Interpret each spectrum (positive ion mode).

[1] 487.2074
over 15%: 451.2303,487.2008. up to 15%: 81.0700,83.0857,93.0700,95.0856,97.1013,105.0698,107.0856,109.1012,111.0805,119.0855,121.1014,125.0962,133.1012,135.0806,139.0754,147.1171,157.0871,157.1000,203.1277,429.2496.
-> Neutral losses: HCl to 451.2303. Small ions: 147.1171 C11H15+, 135.0806 C9H11O+, 133.1012 C10H13+, 125.0962 C8H13O+, 121.1014 C9H13+, 119.0855 C9H11+, 111.0805 C7H11O+, 109.1012 C8H13+, 107.0856 C8H11+, 105.0698 C8H9+, 97.1013 C7H13+, 95.0856 C7H11+, 93.0700 C7H9+, 83.0857 C6H11+, 81.0700 C6H9+. Retention 10.5 min.

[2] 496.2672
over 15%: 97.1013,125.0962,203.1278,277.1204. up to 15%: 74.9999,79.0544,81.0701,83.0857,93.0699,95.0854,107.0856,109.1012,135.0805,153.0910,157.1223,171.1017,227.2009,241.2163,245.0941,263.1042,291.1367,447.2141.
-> C23H43ClNO8+; most likely C23H39ClO8 as [M+NH4]+. No structure assigned. Confidence 0.78. Retention 10.7 min.
Peak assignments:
97.1013 C7H13+
107.0856 C8H11+
125.0962 C8H13O+
135.0805 C9H11O+
153.0910 C9H13O2+
203.1278 C10H19O4+
241.2163 C15H29O2+
245.0941 C12H18ClO3+
277.1204 C13H22ClO4+
447.2141 C22H36ClO7+

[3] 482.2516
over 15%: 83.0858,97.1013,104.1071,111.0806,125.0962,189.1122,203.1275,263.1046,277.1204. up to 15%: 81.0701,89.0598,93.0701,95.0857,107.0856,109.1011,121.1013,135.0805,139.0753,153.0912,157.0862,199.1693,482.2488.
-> Tentative composition C22H41ClNO8+. Confidence 0.53. Retention 10.6 min.
Peak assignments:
81.0701 C6H9+
83.0858 C6H11+
89.0598 C4H9O2+
93.0701 C7H9+
95.0857 C7H11+
97.1013 C7H13+
107.0856 C8H11+
109.1011 C8H13+
111.0806 C7H11O+
121.1013 C9H13+
125.0962 C8H13O+
135.0805 C9H11O+
139.0753 C8H11O2+
153.0912 C9H13O2+
157.0862 C8H13O3+
189.1122 C9H17O4+
199.1693 C12H23O2+
203.1275 C10H19O4+
263.1046 C12H20ClO4+
277.1204 C13H22ClO4+
482.2488 C22H41ClNO8+ precursor

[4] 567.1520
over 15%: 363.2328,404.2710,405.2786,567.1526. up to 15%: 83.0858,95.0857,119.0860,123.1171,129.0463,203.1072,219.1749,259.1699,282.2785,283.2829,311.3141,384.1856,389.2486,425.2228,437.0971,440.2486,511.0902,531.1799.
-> Neutral losses: C4H8 to 511.0902. Small ions: 123.1171 C9H15+, 119.0860 C9H11+, 95.0857 C7H11+, 83.0858 C6H11+. Retention 12.2 min.

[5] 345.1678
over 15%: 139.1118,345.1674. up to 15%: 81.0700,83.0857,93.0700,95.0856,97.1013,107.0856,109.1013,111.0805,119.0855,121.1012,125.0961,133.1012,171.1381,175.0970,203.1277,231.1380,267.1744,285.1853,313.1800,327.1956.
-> Tentative composition C18H26NaO5+. Confidence 0.56. Retention 10.2 min.
Peak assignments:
81.0700 C6H9+
83.0857 C6H11+
93.0700 C7H9+
95.0856 C7H11+
97.1013 C7H13+
107.0856 C8H11+
109.1013 C8H13+
111.0805 C7H11O+
119.0855 C9H11+
121.1012 C9H13+
125.0961 C8H13O+
133.1012 C10H13+
139.1118 C9H15O+
171.1381 C10H19O2+
175.0970 C8H15O4+
203.1277 C10H19O4+
231.1380 C15H19O2+
345.1674 C18H26NaO5+ precursor

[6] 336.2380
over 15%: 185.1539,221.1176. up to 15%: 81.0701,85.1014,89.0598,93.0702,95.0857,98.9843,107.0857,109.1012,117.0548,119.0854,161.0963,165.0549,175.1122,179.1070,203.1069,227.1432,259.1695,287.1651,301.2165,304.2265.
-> Tentative formulas, best first: C16H34NO6+ (score 0.18, explains 61%). Retention 10.3 min.

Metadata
Source given for the study: environmental samples
MS platform: Q Exactive
Sample: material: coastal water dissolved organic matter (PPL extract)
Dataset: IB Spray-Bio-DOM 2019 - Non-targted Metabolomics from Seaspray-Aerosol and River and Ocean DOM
Tags: Sea Spray, Aerosol, DOM, Xenobiotics, Non-Targetd Metabolomics
MassIVE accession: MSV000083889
